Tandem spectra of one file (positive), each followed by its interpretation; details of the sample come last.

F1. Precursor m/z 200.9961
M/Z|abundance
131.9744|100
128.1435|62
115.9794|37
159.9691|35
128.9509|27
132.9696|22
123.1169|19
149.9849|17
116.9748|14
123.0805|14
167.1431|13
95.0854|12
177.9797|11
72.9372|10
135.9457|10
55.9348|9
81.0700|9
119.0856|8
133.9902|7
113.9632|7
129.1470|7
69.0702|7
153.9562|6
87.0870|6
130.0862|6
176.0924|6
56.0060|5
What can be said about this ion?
Reads as inorganic or metal-containing ion. Confidence 0.80. Retention 3.9 min.

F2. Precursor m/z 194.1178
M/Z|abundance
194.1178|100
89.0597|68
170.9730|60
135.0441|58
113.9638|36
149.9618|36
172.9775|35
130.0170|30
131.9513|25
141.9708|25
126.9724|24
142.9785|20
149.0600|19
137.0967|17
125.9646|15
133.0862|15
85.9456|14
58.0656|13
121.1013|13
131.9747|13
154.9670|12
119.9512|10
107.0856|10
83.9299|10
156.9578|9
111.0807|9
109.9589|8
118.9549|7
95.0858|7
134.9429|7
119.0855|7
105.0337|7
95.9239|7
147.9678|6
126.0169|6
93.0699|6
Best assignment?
Tentative composition C11H16NO2+. A better scan would help confirm this. Much of the strong signal is not assigned to this ion. Retention 3.7 min.

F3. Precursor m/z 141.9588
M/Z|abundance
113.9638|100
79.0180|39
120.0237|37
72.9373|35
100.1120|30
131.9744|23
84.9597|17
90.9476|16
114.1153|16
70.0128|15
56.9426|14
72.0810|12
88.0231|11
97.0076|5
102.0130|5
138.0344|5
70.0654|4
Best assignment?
Likely iron adduct ion: FeC3H4NO2+. Confidence 0.97. Retention 3.8 min.

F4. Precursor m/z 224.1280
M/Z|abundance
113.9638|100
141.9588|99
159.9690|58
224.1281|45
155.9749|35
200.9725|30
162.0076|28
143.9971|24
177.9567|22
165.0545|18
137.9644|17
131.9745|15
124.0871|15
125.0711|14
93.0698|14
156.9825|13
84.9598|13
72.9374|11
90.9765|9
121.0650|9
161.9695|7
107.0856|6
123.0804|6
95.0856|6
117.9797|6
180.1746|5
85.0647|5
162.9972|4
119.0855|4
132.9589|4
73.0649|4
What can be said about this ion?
Tentative composition C12H18NO3+. This spectrum alone may not be enough to confirm it. Much of the strong signal is not assigned to this ion. Retention 3.9 min.

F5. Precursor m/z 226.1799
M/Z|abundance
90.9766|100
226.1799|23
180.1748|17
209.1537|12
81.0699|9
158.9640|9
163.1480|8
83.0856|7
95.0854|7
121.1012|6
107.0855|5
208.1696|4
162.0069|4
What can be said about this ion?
Tentative composition C13H24NO2+. Much of the strong signal is not assigned to this ion. Retention 3.8 min.

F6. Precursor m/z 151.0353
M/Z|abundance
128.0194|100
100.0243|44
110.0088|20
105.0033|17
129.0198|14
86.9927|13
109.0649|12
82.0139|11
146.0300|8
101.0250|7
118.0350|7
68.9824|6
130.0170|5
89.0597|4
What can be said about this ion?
Likely magnesium adduct ion: MgC5H7N2O2+. Confidence 0.79. Retention 3.7 min.

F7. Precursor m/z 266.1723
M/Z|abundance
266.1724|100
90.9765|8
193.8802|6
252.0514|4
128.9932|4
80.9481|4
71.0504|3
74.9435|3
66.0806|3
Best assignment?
Ion formula C13H25NNaO3+; adduct and structure open. Another ion of the same compound would help confirm this. Retention 3.8 min.

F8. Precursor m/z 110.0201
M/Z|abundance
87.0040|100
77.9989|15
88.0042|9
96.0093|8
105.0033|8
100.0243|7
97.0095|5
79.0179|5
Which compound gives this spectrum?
Likely magnesium adduct ion: MgC2H4N3O+. A better scan would help confirm this. Confidence 0.89. Retention 3.7 min.

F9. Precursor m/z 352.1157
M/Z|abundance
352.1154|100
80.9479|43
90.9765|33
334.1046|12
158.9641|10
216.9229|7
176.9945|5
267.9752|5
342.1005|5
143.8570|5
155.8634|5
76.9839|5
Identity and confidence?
Ion formula C18H19NNaO5+; adduct and structure open. Another ion of the same compound would help confirm this. Retention 3.8 min.

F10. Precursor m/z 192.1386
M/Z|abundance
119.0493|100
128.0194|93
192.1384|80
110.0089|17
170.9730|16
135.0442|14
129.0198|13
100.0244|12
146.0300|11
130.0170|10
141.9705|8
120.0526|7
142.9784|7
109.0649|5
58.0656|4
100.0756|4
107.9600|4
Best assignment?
Ion formula C12H18NO+; adduct and structure open. Much of the strong signal is not assigned to this ion. Retention 4.0 min.

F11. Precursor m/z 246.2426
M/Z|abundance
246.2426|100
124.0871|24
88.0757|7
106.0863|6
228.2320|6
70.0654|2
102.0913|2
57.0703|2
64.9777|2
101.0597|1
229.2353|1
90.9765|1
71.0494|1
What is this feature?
Ion formula C14H32NO2+; adduct and structure open. Retention 3.7 min.

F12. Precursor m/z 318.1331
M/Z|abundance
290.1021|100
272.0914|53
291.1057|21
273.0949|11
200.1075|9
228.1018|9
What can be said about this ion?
C17H20NO5+; most likely C17H19NO5 as [M+H]+. No structure assigned. Confidence 0.87. Retention 3.7 min.
Peak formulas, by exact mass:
200.1075: C13H14NO+
228.1018: C14H14NO2+
272.0914: C15H14NO4+
290.1021: C15H16NO5+

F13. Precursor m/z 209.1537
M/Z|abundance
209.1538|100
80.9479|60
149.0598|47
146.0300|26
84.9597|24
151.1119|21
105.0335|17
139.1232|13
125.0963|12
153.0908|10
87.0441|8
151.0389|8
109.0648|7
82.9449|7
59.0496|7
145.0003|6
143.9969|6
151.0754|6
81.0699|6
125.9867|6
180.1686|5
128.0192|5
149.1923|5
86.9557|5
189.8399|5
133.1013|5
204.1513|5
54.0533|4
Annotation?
Ion formula C13H21O2+; adduct and structure open. A better scan would help confirm this. Much of the strong signal is not assigned to this ion. Retention 3.7 min.

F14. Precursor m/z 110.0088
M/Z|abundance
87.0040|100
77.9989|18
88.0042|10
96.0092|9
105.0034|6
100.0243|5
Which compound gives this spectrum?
Likely magnesium adduct ion: MgC3H4NO2+. Confidence 0.94. Retention 3.9 min.

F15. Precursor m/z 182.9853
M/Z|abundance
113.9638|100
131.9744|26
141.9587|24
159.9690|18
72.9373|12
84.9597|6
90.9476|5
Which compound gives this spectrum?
Reads as inorganic or metal-containing ion. Confidence 0.80. Retention 3.9 min.

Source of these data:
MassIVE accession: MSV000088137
